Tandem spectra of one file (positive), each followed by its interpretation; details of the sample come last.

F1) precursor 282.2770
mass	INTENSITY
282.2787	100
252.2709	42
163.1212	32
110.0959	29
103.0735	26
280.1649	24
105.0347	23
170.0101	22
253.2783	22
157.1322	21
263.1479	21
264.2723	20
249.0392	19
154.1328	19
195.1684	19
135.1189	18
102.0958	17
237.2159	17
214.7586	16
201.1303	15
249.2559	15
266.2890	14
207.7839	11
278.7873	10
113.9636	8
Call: Ion formula probably C18H36NO+. This scan alone may not settle the call. Some main peaks are unassigned, so the spectrum may be mixed. Observed at 5.8 min.

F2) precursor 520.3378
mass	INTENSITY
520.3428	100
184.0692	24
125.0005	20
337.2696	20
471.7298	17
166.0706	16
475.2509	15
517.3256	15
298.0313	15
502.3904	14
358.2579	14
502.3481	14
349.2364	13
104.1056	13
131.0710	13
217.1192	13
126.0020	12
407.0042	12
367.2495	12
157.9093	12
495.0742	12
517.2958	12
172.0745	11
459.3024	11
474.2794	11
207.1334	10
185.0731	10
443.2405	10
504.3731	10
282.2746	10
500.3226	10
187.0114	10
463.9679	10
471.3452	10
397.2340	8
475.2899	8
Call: Ion formula probably C26H51NO7P+. This scan alone may not settle the call. Observed at 6.0 min.

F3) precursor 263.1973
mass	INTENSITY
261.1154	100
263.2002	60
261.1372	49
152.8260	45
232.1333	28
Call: Ion formula probably C15H28NaO2+. Another ion of the same compound would help confirm this. Observed at 7.3 min.

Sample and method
Source: Homo sapiens
Instrument: maXis
Material: skin swab
Clinical group: healthy
Extract: ethanol-water (1:1)
Method: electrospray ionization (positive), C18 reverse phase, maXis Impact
Title: 3D molecular analysis of skin surface -man -Woman. MS/MS Data
